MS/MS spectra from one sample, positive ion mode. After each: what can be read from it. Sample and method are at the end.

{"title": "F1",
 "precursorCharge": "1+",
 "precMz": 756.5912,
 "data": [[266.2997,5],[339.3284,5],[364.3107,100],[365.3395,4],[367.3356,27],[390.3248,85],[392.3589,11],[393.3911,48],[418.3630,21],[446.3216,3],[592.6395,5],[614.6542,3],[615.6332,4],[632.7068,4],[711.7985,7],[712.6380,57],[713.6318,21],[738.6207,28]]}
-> Ion formula probably C43H83NO7P+. A better scan would help confirm this. Observed at 23.2 min.

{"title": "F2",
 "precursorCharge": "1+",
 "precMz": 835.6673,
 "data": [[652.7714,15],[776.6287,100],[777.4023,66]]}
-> Tentatively the lipid SM 42:2;O2 (C47H93N2O6P, [M+Na]+). Estimated probability 0.51. Observed at 23.3 min.
Annotated peaks: m/z 776.6287 C45H88NNaO5P+ (C2H5NO lost)

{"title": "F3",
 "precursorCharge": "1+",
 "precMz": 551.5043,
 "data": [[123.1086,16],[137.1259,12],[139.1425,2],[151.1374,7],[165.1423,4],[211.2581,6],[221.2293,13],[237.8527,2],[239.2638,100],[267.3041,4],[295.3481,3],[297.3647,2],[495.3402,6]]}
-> The ion is C35H67O4+. A better scan would help confirm this. Some main peaks are unassigned, so the spectrum may be mixed. Observed at 23.3 min.

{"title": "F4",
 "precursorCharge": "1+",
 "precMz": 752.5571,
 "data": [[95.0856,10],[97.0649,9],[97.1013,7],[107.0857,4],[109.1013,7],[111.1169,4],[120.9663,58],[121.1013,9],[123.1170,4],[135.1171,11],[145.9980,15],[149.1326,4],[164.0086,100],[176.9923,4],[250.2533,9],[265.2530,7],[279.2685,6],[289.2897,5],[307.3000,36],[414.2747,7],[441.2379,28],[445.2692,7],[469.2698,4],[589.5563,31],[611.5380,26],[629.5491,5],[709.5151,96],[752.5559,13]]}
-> C41H80NNaO7P+; most likely C41H80NO7P as [M+Na]+. No structure assigned. A better scan would help confirm this. Estimated probability 0.84. Observed at 23.2 min.
Annotated peaks: m/z 752.5559 precursor; m/z 709.5151 C39H75NaO7P+ (C2H5N lost); m/z 629.5491 C39H74NaO4+; m/z 611.5380 C39H72NaO3+; m/z 589.5563 C39H73O3+; m/z 469.2698 C23H43NaO6P+; m/z 445.2692 C21H43NaO6P+; m/z 441.2379 C21H39NaO6P+; m/z 414.2747 C20H42NNaO4P+; m/z 307.3000 C21H39O+; m/z 289.2897 C21H37+; m/z 279.2685 C19H35O+; m/z 265.2530 C18H33O+; m/z 250.2533 C17H32N+; m/z 164.0086 C2H8NNaO4P+; m/z 149.1326 C11H17+; m/z 145.9980 C2H6NNaO3P+; m/z 135.1171 C10H15+; m/z 123.1170 C9H15+; m/z 121.1013 C9H13+; m/z 109.1013 C8H13+; m/z 107.0857 C8H11+; m/z 97.1013 C7H13+; m/z 97.0649 C6H9O+; m/z 95.0856 C7H11+

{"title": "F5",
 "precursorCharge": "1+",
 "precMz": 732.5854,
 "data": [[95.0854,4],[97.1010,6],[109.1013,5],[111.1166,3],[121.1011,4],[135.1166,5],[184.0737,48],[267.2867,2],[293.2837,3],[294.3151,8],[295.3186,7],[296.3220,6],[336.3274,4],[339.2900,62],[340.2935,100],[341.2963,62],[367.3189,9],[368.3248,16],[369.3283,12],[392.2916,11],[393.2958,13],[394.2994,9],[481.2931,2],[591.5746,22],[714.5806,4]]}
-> Small ions: 109.1013 C8H13+, 97.1010 C7H13+. No formula scored well. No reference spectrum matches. Observed at 23.2 min.

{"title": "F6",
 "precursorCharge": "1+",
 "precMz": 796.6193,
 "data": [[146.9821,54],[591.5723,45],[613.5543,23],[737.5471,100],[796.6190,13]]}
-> Ion formula probably C44H88NNaO7P+. Estimated probability 0.80. Observed at 23.1 min.
Annotated peaks: m/z 796.6190 precursor; m/z 737.5471 C41H79NaO7P+ (C3H9N lost); m/z 613.5543 C39H74NaO3+; m/z 591.5723 C39H75O3+; m/z 146.9821 C2H5NaO4P+

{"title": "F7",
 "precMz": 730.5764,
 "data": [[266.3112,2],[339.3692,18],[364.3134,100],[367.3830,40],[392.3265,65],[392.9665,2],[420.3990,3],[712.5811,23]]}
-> Ion formula probably C41H81NO7P+. A better scan would help confirm this. Observed at 23.3 min.

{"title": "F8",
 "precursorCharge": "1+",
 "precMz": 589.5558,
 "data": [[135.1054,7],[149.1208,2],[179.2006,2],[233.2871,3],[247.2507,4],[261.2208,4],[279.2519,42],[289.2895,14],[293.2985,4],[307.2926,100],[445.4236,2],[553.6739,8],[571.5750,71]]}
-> Ion formula probably C39H73O3+. A better scan would help confirm this. Some main peaks are unassigned, so the spectrum may be mixed. Observed at 23.1 min.

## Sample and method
Source: Homo sapiens
Acquired on: LTQ Orbitrap Velos
Study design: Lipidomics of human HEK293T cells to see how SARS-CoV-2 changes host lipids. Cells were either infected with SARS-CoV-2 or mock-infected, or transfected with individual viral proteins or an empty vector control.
Time: 48 h
Treatment: viral protein N plasmid
Material: cells
Strain: HEK293T
Project: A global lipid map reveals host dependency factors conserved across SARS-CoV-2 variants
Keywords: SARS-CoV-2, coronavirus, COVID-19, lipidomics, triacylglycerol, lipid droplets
